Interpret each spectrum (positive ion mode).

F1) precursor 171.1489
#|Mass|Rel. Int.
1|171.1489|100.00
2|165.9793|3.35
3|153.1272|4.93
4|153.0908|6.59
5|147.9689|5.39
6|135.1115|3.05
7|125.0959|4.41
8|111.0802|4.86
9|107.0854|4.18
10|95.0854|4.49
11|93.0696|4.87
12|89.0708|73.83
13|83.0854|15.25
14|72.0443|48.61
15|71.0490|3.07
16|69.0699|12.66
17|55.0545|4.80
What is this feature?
[M+H]+ of C9H18N2O; a weak lead is 3-Cyclohexyl-1,1-dimethylurea, CN(C)C(=O)NC1CCCCC1 or something close to it. RT 6.0 min.
Assigned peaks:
171.1489: C9H19N2O+ precursor
125.0959: C8H13O+ (loss of CH6N2)
111.0802: C7H11O+ (loss of C2H8N2)
107.0854: C8H11+ (loss of CH8N2O)
95.0854: C7H11+ (loss of C2H8N2O)
93.0696: C7H9+ (loss of C2H10N2O)
89.0708: C3H9N2O+ (loss of C6H10)
83.0854: C6H11+ (loss of C3H8N2O)
72.0443: C3H6NO+ (loss of C6H13N)
71.0490: C4H7O+
69.0699: C5H9+
55.0545: C4H7+
Candidates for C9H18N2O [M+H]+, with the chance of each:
0.30 3-Cyclohexyl-1,1-dimethylurea, CN(C)C(=O)NC1CCCCC1
0.70 not listed

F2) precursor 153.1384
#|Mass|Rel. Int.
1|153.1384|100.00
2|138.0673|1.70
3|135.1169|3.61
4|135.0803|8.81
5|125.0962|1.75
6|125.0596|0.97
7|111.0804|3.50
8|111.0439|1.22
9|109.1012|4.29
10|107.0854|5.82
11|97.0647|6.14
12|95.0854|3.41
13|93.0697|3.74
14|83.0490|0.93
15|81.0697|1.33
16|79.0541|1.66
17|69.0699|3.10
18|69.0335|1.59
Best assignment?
Ion formula probably C9H17N2+. RT 5.6 min.

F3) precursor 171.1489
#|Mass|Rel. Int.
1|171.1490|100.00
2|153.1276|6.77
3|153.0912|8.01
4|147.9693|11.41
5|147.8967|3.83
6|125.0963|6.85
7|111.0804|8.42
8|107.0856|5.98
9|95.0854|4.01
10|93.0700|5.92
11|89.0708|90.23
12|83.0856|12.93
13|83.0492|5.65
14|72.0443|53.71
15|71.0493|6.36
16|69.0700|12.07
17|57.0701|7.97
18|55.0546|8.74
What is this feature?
[M+H]+ of C9H18N2O; a weak lead is 3-Cyclohexyl-1,1-dimethylurea, CN(C)C(=O)NC1CCCCC1 or something close to it. RT 5.7 min.
Assigned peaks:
171.1490: C9H19N2O+ precursor
125.0963: C8H13O+ (loss of CH6N2)
111.0804: C7H11O+ (loss of C2H8N2)
107.0856: C8H11+ (loss of CH8N2O)
95.0854: C7H11+ (loss of C2H8N2O)
93.0700: C7H9+ (loss of C2H10N2O)
89.0708: C3H9N2O+ (loss of C6H10)
83.0856: C6H11+ (loss of C3H8N2O)
83.0492: C5H7O+ (loss of C4H12N2)
72.0443: C3H6NO+ (loss of C6H13N)
71.0493: C4H7O+
69.0700: C5H9+
57.0701: C4H9+
55.0546: C4H7+
Candidates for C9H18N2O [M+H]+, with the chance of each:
0.30 3-Cyclohexyl-1,1-dimethylurea, CN(C)C(=O)NC1CCCCC1
0.70 not listed

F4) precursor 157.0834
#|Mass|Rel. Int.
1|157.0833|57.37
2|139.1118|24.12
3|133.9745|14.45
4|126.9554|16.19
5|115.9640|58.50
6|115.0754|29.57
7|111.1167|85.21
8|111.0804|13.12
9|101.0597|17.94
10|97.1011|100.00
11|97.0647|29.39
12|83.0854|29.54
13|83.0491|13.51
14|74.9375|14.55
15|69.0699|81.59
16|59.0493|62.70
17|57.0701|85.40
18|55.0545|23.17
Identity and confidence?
Ion formula probably C6H14NaO3+. The call may need more than this one scan. RT 6.0 min.
Assigned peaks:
157.0833: C6H14NaO3+ precursor
115.0754: C6H11O2+ (loss of H3NaO)
101.0597: C5H9O2+ (loss of CH5NaO)
97.0647: C6H9O+ (loss of H5NaO2)
83.0854: C6H11+ (loss of H3NaO3)
83.0491: C5H7O+ (loss of CH7NaO2)
69.0699: C5H9+ (loss of CH5NaO3)
59.0493: C3H7O+ (loss of C3H7NaO2)
57.0701: C4H9+
55.0545: C4H7+

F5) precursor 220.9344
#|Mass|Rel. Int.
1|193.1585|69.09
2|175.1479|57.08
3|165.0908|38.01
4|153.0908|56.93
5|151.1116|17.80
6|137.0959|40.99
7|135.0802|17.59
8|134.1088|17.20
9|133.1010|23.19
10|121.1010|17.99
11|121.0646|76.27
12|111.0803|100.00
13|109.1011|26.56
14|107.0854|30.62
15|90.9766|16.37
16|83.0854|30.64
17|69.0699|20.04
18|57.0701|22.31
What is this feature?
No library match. No formula scored well. RT 5.8 min.

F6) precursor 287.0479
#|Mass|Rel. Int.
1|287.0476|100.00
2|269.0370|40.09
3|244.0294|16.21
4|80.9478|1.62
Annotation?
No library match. Candidate ion formulas, none certain: C14H11N2O3S+ (score 0.44, explains 49%). Neutral losses: H2O to 269.0370. RT 6.0 min.

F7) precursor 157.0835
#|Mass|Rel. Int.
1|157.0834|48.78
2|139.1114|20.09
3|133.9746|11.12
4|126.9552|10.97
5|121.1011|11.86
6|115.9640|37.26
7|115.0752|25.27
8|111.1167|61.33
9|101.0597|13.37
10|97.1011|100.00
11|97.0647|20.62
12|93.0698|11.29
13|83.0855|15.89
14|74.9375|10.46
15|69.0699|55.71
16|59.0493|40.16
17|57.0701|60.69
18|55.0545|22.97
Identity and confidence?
Ion formula probably C6H14NaO3+. The call may need more than this one scan. RT 5.5 min.

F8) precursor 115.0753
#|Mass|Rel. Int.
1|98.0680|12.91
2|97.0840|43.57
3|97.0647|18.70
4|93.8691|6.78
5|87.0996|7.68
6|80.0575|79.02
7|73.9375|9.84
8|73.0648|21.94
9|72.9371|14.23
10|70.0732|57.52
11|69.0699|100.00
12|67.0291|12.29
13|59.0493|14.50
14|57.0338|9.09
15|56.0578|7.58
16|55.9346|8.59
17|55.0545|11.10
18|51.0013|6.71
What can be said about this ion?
Likely formula C6H10O2 ([M+H]+, ion C6H11O2+). RT 5.8 min.

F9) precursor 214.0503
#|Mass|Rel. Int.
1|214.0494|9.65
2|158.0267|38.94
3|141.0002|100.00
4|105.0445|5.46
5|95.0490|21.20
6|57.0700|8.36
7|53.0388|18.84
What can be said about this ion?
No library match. No formula scored well. By mass alone: 105.0445 C6H5N2+. RT 6.0 min.

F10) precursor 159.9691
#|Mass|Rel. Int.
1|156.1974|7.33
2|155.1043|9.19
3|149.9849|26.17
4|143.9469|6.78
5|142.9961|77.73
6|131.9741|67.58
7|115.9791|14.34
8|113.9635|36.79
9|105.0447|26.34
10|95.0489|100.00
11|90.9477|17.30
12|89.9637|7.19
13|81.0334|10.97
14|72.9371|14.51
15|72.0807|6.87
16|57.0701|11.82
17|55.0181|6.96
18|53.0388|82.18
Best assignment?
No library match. No formula scored well. Neutral losses: CO to 131.9741, CO2 to 115.9791, CH2O2 to 113.9635. RT 5.5 min.

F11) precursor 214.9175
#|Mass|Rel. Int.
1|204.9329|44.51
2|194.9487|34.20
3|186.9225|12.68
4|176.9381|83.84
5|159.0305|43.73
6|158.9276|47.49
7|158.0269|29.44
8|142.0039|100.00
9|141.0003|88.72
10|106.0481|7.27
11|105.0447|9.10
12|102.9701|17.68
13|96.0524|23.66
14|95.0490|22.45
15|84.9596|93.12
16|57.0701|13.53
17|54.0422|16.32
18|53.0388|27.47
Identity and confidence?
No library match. No formula scored well. Neutral losses: CO to 186.9225. RT 6.0 min.

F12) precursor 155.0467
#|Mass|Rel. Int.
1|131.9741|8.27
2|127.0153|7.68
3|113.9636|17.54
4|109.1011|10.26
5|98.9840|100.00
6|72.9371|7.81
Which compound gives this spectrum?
[M+H]+ of C4H11O4P, probably Diethyl hydrogen phosphate, CCOP(=O)(O)OCC. RT 5.8 min.
Assigned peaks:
127.0153: C2H8O4P+ (loss of C2H4)
98.9840: H4O4P+ (loss of C4H8)
Candidates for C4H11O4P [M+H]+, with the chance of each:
0.89 Diethyl hydrogen phosphate, CCOP(=O)(O)OCC
0.11 not listed

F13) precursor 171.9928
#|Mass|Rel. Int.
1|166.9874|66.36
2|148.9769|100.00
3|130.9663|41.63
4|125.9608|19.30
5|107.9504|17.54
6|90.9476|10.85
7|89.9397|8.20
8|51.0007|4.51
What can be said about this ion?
Reads as inorganic or metal-containing ion. RT 5.5 min.

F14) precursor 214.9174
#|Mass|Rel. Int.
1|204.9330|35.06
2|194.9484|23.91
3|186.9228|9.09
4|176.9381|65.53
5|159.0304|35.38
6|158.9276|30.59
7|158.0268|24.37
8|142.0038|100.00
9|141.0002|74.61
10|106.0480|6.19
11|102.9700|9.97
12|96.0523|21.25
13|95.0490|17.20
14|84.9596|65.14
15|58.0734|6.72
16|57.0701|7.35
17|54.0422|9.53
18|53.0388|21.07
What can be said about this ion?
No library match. No formula scored well. RT 5.5 min.

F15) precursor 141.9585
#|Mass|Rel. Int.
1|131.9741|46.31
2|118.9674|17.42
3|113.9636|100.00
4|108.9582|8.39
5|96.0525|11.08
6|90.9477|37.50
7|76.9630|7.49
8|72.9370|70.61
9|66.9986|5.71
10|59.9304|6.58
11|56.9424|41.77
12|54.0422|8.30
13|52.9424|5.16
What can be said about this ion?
Reads as inorganic or metal-containing ion. RT 5.8 min.

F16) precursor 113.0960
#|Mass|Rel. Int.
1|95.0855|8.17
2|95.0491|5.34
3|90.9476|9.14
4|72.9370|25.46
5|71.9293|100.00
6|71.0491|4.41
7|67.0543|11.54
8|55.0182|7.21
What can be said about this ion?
Likely formula C7H12O ([M+H]+, ion C7H13O+). Some main peaks are unassigned, so the spectrum may be mixed. RT 5.6 min.

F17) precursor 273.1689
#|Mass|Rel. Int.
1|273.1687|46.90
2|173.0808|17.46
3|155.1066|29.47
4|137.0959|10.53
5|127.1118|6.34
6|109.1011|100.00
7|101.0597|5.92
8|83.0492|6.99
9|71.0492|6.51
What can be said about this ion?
Ion formula probably C14H25O5+. RT 5.9 min.
Assigned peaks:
273.1687: C14H25O5+ precursor
173.0808: C8H13O4+
155.1066: C9H15O2+
137.0959: C9H13O+
127.1118: C8H15O+
109.1011: C8H13+
101.0597: C5H9O2+
83.0492: C5H7O+
71.0492: C4H7O+

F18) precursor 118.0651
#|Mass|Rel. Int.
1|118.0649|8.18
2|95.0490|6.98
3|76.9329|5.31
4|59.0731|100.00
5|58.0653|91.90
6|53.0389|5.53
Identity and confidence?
Composition C8H8N+; not identified further. RT 5.6 min.

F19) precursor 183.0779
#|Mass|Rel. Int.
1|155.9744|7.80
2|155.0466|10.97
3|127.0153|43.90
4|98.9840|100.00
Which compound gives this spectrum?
[M+H]+ of C6H15O4P; best candidate, uncertain: Triethyl phosphate, CCOP(=O)(OCC)OCC. The call may need more than this one scan. RT 5.8 min.
Assigned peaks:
155.0466: C4H12O4P+ (loss of C2H4)
127.0153: C2H8O4P+ (loss of C4H8)
98.9840: H4O4P+ (loss of C6H12)
Candidates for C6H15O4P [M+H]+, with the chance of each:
0.60 Triethyl phosphate, CCOP(=O)(OCC)OCC
0.40 not listed

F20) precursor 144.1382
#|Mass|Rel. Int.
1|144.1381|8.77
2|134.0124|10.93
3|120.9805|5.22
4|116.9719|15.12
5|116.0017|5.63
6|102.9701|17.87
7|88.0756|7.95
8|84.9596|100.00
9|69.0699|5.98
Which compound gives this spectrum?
Ion formula probably C8H18NO+. Some main peaks are unassigned, so the spectrum may be mixed. RT 5.5 min.

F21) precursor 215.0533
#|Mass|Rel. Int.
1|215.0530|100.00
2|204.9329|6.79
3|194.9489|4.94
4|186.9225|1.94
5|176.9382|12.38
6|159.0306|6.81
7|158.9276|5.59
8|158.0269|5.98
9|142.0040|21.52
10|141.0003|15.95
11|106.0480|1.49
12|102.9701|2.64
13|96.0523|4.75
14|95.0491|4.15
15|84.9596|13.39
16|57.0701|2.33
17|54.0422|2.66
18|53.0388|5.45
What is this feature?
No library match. No formula scored well. By mass alone: 95.0491 C6H7O+, 57.0701 C4H9+, 53.0388 C4H5+. RT 5.8 min.

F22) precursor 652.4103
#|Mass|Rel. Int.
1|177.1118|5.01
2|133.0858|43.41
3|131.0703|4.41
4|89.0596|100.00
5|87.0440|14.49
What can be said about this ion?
[M+NH4]+ of C28H58O15, probably HO-PEG14-OH, OCCOCCOCCOCCOCCOCCOCCOCCOCCOCCOCCOCCOCCOCCO. RT 5.9 min.
Assigned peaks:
177.1118: C8H17O4+ (*CCOCCOCCOCCO)
133.0858: C6H13O3+ (*CCOCCOCCO)
131.0703: C6H11O3+
89.0596: C4H9O2+ (*CCOCCO)
87.0440: C4H7O2+
Candidates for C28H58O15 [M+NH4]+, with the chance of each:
0.85 HO-PEG14-OH, OCCOCCOCCOCCOCCOCCOCCOCCOCCOCCOCCOCCOCCOCCO
0.15 not listed

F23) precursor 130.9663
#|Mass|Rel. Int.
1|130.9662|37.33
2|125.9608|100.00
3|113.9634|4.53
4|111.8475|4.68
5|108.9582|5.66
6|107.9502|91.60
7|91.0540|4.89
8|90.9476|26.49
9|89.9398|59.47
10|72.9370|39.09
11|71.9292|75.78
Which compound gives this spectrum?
Reads as inorganic or metal-containing ion. RT 6.1 min.

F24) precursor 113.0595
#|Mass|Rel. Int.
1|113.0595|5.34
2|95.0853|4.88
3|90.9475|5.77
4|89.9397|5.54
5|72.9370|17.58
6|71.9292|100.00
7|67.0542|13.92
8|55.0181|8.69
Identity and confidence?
Likely formula C6H8O2 ([M+H]+, ion C6H9O2+). Some main peaks are unassigned, so the spectrum may be mixed. RT 5.8 min.

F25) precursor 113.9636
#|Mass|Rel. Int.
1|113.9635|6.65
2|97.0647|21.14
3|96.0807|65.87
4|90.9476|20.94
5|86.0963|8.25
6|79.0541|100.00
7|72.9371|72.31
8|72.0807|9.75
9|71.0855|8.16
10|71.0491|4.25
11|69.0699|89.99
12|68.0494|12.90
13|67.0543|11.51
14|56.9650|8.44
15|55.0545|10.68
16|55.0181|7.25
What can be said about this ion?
Probably not a sample metabolite as such: iron adduct ion, FeC2H4NO+. RT 5.8 min.

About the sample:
Source: Bacteroides thetaiotaomicron
Study design: Gut bacterium Bacteroides thetaiotaomicron was grown with alkyne-labelled palmitic acid to trace its sphingolipids to mouse host tissues. Wild-type and a sphingolipid-null mutant were compared for lipid transfer and effects on skin. These runs are bacterial culture MS analyses with isotope-labelled and alkyne-labelled precursors.
Preparation in this study: Bacterial cultures grown anaerobically in minimal medium with alkyne palmitic acid or 13C-labelled precursors; lipids analysed by LC-MS/MS on Q Exactive HF (ddMS2) and TSQ Quantis (PRM), positive mode.
Sample metadata: treatment: alkyne palmitic acid; genotype: wild type; method: positive mode, data-dependent MS2; strain: VPI-5482
Project: Labeled B. thetaiotaomicron sphingolipids and host systems
